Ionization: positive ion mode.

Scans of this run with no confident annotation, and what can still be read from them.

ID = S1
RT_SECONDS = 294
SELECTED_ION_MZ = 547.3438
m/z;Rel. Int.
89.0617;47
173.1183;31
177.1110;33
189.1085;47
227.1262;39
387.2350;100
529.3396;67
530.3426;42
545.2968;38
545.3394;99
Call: Ion formula probably C26H52NaO10+. Another ion of the same compound would help confirm this.

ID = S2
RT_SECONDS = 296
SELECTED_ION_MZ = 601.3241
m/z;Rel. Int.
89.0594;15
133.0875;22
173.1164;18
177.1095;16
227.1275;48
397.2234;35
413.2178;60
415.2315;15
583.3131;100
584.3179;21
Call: Ion formula probably C30H49O12+. This scan alone may not settle the call.

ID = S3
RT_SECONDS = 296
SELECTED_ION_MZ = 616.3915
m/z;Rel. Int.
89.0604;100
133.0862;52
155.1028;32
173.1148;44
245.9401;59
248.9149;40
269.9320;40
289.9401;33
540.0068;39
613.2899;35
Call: Ion formula probably C28H58NO13+. This spectrum alone may not be enough to confirm it. Much of the strong signal is not assigned to this ion.
